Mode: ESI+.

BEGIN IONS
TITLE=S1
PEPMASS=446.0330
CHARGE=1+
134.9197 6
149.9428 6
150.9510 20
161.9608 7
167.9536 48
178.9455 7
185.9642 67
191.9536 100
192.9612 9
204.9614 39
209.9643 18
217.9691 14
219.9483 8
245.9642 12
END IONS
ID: Likely inorganic or metal-containing ion. Estimated probability 0.80. tR 0.9 min.

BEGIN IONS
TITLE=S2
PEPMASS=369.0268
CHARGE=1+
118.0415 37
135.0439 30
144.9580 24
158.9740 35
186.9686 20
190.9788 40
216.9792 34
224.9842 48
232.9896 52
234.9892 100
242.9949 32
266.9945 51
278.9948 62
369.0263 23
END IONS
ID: Probably not a sample metabolite as such: iron adduct ion, FeC14H17O8+. Estimated probability 0.80. tR 0.9 min.

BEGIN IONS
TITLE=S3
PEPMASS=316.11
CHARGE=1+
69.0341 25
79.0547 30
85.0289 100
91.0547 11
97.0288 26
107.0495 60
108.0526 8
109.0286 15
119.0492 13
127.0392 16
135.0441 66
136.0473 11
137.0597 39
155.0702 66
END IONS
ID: By mass alone: 127.0392 C6H7O3+, 109.0286 C6H5O2+, 107.0495 C7H7O+, 97.0288 C5H5O2+, 91.0547 C7H7+, 85.0289 C4H5O2+, 79.0547 C6H7+, 69.0341 C4H5O+. No formula scored well. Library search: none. tR 0.9 min.

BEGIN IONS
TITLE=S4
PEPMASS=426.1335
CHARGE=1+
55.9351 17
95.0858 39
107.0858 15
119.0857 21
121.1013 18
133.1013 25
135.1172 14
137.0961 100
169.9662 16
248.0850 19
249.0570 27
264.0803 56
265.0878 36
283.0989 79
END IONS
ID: By mass alone: 137.0961 C9H13O+, 135.1172 C10H15+, 133.1013 C10H13+, 119.0857 C9H11+, 107.0858 C8H11+, 95.0858 C7H11+. No formula scored well. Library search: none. tR 1.6 min.

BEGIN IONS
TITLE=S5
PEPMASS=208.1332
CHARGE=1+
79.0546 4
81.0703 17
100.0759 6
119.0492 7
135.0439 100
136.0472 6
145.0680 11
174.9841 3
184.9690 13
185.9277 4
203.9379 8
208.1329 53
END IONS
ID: By mass alone: 100.0759 C5H10NO+, 81.0703 C6H9+. No formula scored well. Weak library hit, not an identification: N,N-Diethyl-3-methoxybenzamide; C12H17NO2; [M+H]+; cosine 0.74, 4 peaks. tR 2.4 min.

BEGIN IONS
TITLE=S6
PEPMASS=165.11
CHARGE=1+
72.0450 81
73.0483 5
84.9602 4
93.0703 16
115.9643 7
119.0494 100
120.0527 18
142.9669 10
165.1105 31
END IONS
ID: C10H14NO+; most likely C10H13NO as [M+H]+. No structure assigned. Likely class: Benzene and substituted derivatives. What was isolated is the M+1 isotope of that ion. Estimated probability 0.89. tR 2.7 min.

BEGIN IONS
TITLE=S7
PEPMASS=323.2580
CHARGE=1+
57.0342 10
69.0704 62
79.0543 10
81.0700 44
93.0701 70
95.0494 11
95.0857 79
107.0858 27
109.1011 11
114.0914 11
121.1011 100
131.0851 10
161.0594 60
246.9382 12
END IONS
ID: By mass alone: 114.0914 C6H12NO+, 109.1011 C8H13+, 107.0858 C8H11+, 95.0857 C7H11+, 95.0494 C6H7O+, 93.0701 C7H9+, 81.0700 C6H9+, 79.0543 C6H7+, 69.0704 C5H9+. No formula scored well. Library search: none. tR 2.8 min.

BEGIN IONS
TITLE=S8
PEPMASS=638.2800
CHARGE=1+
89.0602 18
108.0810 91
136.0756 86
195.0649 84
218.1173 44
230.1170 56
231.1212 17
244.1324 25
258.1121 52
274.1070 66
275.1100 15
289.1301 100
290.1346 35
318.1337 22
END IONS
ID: C34H41N2O10+; most likely C34H40N2O10 as [M+H]+. No structure assigned. What was isolated is the M+1 isotope of that ion. Estimated probability 0.74. tR 3.2 min.

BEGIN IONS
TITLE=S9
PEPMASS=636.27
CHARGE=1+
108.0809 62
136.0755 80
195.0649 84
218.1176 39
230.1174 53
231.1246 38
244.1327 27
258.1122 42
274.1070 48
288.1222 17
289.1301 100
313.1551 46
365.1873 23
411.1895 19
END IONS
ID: By mass alone: 136.0755 C8H10NO+, 108.0809 C7H10N+. No formula scored well. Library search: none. tR 3.2 min.

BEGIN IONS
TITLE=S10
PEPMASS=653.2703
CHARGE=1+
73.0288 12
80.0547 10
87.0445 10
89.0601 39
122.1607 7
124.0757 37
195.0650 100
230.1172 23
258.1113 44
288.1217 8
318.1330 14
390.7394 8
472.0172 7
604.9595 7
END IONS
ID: By mass alone: 124.0757 C7H10NO+, 89.0601 C4H9O2+, 87.0445 C4H7O2+, 73.0288 C3H5O2+. No formula scored well. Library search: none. tR 3.2 min.

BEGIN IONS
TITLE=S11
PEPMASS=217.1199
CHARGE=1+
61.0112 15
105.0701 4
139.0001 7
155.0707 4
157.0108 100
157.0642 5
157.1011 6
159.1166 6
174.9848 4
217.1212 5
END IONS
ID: No formula scored well. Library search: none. tR 4.0 min.

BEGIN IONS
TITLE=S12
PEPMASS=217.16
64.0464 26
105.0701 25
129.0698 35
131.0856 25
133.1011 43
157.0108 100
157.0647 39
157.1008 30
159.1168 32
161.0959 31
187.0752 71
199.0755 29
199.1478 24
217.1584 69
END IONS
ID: By mass alone: 161.0959 C11H13O+, 159.1168 C12H15+, 133.1011 C10H13+, 131.0856 C10H11+, 129.0698 C10H9+, 105.0701 C8H9+. No formula scored well. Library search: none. tR 4.6 min.

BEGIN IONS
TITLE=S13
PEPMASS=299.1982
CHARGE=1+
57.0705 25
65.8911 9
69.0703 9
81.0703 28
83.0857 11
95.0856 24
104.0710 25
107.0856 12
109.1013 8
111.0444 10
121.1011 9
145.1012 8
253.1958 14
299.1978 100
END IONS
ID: By mass alone: 145.1012 C11H13+, 111.0444 C6H7O2+, 109.1013 C8H13+, 107.0856 C8H11+, 104.0710 C4H10NO2+, 95.0856 C7H11+, 83.0857 C6H11+, 81.0703 C6H9+, 69.0703 C5H9+. No formula scored well. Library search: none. tR 5.9 min.

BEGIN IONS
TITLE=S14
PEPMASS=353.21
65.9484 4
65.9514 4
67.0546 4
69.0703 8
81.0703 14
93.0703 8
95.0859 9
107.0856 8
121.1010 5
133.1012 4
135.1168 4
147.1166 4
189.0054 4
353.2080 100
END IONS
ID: By mass alone: 147.1166 C11H15+, 135.1168 C10H15+, 133.1012 C10H13+, 107.0856 C8H11+, 95.0859 C7H11+, 93.0703 C7H9+, 81.0703 C6H9+, 69.0703 C5H9+, 67.0546 C5H7+. No formula scored well. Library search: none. tR 6.1 min.

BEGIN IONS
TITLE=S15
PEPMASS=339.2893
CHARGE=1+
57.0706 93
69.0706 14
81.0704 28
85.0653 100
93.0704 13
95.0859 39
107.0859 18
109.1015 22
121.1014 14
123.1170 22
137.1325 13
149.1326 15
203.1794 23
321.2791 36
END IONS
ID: By mass alone: 149.1326 C11H17+, 137.1325 C10H17+, 123.1170 C9H15+, 109.1015 C8H13+, 107.0859 C8H11+, 95.0859 C7H11+, 93.0704 C7H9+, 85.0653 C5H9O+, 81.0704 C6H9+. No formula scored well. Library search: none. tR 6.8 min.

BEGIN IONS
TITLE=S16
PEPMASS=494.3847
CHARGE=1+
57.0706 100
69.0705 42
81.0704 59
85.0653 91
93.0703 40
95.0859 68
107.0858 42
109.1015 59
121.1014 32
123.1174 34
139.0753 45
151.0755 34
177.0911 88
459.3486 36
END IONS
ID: By mass alone: 123.1174 C9H15+, 109.1015 C8H13+, 107.0858 C8H11+, 95.0859 C7H11+, 93.0703 C7H9+, 85.0653 C5H9O+, 81.0704 C6H9+, 69.0705 C5H9+. No formula scored well. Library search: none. tR 7.5 min.

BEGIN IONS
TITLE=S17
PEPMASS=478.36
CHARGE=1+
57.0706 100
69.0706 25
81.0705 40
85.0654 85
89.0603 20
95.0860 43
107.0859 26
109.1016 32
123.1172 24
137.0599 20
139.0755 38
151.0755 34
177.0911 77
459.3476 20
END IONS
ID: Tentative composition C29H49O5+. What was isolated is the M+1 isotope of that ion. Estimated probability 0.71. tR 7.5 min.

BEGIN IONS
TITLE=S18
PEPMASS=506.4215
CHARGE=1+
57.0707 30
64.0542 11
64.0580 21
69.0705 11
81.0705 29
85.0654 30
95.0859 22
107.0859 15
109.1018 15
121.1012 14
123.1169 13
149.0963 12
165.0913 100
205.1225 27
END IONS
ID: By mass alone: 165.0913 C10H13O2+, 149.0963 C10H13O+, 123.1169 C9H15+, 109.1018 C8H13+, 107.0859 C8H11+, 95.0859 C7H11+, 85.0654 C5H9O+, 81.0705 C6H9+. No formula scored well. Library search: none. tR 7.7 min.

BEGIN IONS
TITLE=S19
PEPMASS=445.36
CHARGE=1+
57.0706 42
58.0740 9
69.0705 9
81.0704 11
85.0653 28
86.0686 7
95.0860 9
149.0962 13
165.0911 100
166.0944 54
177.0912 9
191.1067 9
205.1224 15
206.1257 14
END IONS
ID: By mass alone: 149.0962 C10H13O+, 95.0860 C7H11+, 85.0653 C5H9O+, 81.0704 C6H9+, 69.0705 C5H9+. No formula scored well. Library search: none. tR 7.7 min.

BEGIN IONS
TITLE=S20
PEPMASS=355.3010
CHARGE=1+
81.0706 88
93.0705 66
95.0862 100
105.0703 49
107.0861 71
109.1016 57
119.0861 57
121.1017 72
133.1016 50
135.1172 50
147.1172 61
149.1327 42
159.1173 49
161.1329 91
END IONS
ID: By mass alone: 161.1329 C12H17+, 159.1173 C12H15+, 149.1327 C11H17+, 147.1172 C11H15+, 135.1172 C10H15+, 133.1016 C10H13+, 119.0861 C9H11+, 109.1016 C8H13+, 107.0861 C8H11+, 105.0703 C8H9+, 95.0862 C7H11+, 93.0705 C7H9+. No formula scored well. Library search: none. tR 7.8 min.

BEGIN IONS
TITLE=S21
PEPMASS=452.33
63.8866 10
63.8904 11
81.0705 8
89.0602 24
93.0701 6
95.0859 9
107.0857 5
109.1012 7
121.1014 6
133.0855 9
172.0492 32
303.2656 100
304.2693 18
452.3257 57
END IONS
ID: By mass alone: 109.1012 C8H13+, 107.0857 C8H11+, 95.0859 C7H11+, 93.0701 C7H9+, 89.0602 C4H9O2+, 81.0705 C6H9+. No formula scored well. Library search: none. tR 8.0 min.

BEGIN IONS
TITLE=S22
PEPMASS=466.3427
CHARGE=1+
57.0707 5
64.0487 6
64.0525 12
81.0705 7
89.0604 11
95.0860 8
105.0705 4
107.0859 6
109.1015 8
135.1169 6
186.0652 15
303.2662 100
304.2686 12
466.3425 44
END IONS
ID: By mass alone: 135.1169 C10H15+, 109.1015 C8H13+, 107.0859 C8H11+, 95.0860 C7H11+, 81.0705 C6H9+. No formula scored well. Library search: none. tR 8.2 min.

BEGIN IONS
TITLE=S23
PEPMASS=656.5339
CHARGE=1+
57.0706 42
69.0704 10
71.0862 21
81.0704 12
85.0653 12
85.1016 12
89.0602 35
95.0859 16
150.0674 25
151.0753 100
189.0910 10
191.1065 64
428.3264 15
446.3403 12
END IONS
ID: By mass alone: 95.0859 C7H11+, 89.0602 C4H9O2+, 85.1016 C6H13+, 85.0653 C5H9O+, 81.0704 C6H9+, 69.0704 C5H9+. No formula scored well. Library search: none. tR 10.2 min.

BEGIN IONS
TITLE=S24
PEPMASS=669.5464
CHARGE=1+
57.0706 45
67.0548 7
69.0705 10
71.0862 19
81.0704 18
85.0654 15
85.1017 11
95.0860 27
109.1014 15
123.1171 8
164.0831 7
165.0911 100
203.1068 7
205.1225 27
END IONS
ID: By mass alone: 123.1171 C9H15+, 109.1014 C8H13+, 95.0860 C7H11+, 85.1017 C6H13+, 85.0654 C5H9O+, 81.0704 C6H9+, 67.0548 C5H7+. No formula scored well. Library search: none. tR 10.5 min.

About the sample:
Organism or sample type: Euphorbiaceae
MS platform: Q-Exactive Plus
Preparation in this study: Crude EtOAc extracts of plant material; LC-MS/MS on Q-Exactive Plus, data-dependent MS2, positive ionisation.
Material: plant crude extract
Extract: ethyl acetate
Method: Q-Exactive Plus, ddMS2, positive mode
Setting: New Caledonia
Dataset: New Caledonian Euphorbiaceae part2
Accession: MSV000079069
